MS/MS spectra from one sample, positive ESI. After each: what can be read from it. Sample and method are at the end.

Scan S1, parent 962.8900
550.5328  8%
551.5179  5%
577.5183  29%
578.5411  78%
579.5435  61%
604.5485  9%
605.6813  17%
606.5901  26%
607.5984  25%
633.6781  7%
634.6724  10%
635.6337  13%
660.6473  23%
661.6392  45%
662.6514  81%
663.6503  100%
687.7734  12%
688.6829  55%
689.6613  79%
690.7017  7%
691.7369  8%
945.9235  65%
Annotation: Ion formula probably C61H118NO6+. The selected precursor is its M+2 isotope peak. Retention time: 4352 s.

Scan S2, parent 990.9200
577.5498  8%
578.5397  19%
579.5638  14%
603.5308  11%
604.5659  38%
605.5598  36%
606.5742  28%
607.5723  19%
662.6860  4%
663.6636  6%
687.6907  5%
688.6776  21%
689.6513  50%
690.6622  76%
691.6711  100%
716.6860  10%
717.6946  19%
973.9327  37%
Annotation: Ion formula probably C63H122NO6+. The selected precursor is its M+2 isotope peak. Retention time: 4422 s.

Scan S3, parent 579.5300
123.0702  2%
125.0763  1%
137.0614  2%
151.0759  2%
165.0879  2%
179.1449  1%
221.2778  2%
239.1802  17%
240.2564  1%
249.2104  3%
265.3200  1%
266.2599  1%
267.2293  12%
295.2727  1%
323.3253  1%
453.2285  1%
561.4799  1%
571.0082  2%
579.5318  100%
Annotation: Ion formula C37H71O4+; adduct and structure open. This scan alone may not settle the call. Retention time: 4395 s.

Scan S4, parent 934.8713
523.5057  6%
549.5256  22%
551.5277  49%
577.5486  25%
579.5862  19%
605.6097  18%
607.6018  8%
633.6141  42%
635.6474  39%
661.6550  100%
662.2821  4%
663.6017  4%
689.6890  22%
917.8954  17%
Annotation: Ion formula probably C59H116NO6+. Retention time: 4371 s.

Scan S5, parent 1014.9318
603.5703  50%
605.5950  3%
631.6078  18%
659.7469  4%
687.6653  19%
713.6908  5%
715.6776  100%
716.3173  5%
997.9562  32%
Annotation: Ion formula probably C65H124NO6+. This scan alone may not settle the call. Retention time: 4400 s.

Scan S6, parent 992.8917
598.5545  7%
600.6462  5%
625.6179  14%
626.5931  26% C43H78O2+•
627.7205  10%
647.7225  100%
663.6776  6% C48H87+
683.7363  7% C49H95+
688.7648  5% C48H98N+
708.7687  10%
709.7414  13% C50H95N+•
710.6634  36% C44H88NO5+
711.8351  9%
712.7809  5%
719.1677  8%
719.8693  17%
735.6397  8%
736.6627  12%
737.7484  9% C52H97O+
738.7216  7%
975.2659  10%
975.8934  50% C65H117NO4+•
Annotation: Ion formula probably C65H118NO5+. This ion alone may not settle the call. Retention time: 4356 s.

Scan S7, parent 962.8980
549.5820  9%
551.4982  17% C35H67O4+
577.5195  71%
579.5436  16%
605.6555  4%
635.6704  4%
661.6348  23%
663.6494  66%
689.6736  100% C46H89O3+
691.6797  4%
717.7064  10% C48H93O3+
945.9003  12%
Annotation: Ion formula probably C61H120NO6+. This scan alone may not settle the call. Retention time: 4431 s.

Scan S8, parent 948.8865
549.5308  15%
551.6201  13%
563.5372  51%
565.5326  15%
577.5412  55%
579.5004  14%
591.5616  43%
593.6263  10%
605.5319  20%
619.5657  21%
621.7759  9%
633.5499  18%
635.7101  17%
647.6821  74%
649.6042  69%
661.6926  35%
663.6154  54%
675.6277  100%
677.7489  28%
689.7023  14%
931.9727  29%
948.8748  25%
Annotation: Ion formula probably C60H118NO6+. Retention time: 4427 s.

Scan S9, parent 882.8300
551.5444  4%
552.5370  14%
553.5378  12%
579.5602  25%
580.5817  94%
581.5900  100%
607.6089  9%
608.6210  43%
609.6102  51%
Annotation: Ion formula probably C55H110NO6+. The selected precursor is its M+2 isotope peak. Retention time: 4385 s.

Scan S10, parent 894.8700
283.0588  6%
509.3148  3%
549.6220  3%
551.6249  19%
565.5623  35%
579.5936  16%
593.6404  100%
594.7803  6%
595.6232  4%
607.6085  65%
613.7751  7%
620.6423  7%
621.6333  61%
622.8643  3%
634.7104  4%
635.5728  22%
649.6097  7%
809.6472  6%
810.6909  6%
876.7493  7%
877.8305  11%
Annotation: Ion formula probably C57H114NO5+. The selected precursor is its M+2 isotope peak. Retention time: 4425 s.

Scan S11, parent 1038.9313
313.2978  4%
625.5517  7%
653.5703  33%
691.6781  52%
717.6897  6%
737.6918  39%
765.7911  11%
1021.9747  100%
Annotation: Ion formula C67H124NO6+; adduct and structure open. This scan alone may not settle the call. Retention time: 4436 s.

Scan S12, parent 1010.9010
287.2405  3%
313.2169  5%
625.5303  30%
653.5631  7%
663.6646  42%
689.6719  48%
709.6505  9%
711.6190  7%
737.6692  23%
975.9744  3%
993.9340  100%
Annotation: Ion formula probably C65H120NO6+. This scan alone may not settle the call. Retention time: 4361 s.

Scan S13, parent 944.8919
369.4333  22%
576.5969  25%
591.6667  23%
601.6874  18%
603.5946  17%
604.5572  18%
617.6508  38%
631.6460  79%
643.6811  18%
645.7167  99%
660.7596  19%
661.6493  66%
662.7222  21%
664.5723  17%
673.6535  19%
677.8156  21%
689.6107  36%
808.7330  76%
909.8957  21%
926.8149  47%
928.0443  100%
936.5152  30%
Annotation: Ion formula probably C61H118NO5+. This scan alone may not settle the call. Retention time: 4388 s.

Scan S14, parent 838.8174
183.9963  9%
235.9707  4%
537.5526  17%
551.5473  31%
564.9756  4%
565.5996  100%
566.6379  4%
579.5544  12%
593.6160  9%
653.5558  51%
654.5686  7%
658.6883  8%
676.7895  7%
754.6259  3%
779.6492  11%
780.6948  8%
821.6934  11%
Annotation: Ion formula C53H108NO5+; adduct and structure open. This scan alone may not settle the call. Retention time: 4398 s.

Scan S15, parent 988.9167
577.5461  57%
603.5597  17%
605.5653  58%
633.6722  4%
661.6470  11% C44H85O3+
687.6620  51% C46H87O3+
689.6647  100%
690.3713  4%
715.6910  47% C48H91O3+
971.9183  31% C63H121NO5+•
Annotation: Ion formula probably C63H122NO6+. This scan alone may not settle the call. Retention time: 4412 s.

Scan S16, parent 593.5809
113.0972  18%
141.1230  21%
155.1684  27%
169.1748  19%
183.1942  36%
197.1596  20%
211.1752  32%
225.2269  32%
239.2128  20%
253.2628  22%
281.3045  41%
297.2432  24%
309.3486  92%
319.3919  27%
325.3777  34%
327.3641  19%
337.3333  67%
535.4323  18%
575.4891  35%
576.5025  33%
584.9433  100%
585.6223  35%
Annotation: Ion formula probably C39H77O3+. This scan alone may not settle the call. Some main peaks are unassigned, so the spectrum may be mixed. Retention time: 4433 s.

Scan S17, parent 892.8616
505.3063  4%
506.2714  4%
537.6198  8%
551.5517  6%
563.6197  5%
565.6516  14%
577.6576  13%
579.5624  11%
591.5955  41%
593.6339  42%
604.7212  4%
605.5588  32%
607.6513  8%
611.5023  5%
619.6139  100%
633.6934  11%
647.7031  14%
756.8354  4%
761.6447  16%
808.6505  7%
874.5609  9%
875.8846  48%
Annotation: Ion formula probably C57H114NO5+. Retention time: 4416 s.

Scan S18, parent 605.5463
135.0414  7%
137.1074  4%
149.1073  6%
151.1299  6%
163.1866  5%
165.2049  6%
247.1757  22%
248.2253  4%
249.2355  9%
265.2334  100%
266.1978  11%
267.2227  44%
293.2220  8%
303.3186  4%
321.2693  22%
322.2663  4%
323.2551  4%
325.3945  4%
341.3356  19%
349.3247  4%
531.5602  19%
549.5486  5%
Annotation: Ion formula C39H73O4+; adduct and structure open. This scan alone may not settle the call. Retention time: 4383 s.

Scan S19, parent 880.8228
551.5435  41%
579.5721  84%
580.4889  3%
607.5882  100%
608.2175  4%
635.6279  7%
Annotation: Ion formula C55H110NO6+; adduct and structure open. Retention time: 4368 s.

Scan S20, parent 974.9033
563.5131  14%
577.5543  48%
589.5596  13%
591.5455  44%
603.5449  10%
605.5808  21% C40H77O3+
617.5931  8%
619.6190  5%
633.6087  3%
645.6336  4%
647.6907  5%
661.7088  16%
673.6475  32%
675.6604  100% C45H87O3+
687.6741  22%
689.6639  24%
701.6750  52% C47H89O3+
703.7833  7%
957.9052  41% C62H119NO5+•
974.8926  21% C62H120NO6+ precursor
Annotation: Ion formula probably C62H120NO6+. Likely class: Glycerolipids. Retention time: 4386 s.

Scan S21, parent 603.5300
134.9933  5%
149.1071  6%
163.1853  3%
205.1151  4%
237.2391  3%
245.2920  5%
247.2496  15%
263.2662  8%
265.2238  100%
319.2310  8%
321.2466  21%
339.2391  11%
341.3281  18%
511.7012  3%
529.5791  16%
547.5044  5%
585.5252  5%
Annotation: Ion formula C39H71O4+; adduct and structure open. This scan alone may not settle the call. Some main peaks are unassigned, so the spectrum may be mixed. Retention time: 4434 s.

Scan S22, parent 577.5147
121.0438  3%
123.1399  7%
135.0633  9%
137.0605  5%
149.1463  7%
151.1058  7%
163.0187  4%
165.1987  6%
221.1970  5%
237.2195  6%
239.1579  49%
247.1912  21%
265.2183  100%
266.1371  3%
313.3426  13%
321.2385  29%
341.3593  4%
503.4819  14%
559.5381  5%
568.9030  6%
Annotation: Ion formula C37H69O4+; adduct and structure open. This scan alone may not settle the call. Retention time: 4393 s.

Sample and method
Source: Homo sapiens
Acquired on: LTQ Orbitrap Velos
Preparation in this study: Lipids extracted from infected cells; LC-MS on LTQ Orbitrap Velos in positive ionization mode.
This injection: treatment: mock infection; method: lipidomics, positive ionization, LTQ Orbitrap Velos; material: cells; dose: MOI 5; time: 12 h post-infection; strain: 2B4
Study: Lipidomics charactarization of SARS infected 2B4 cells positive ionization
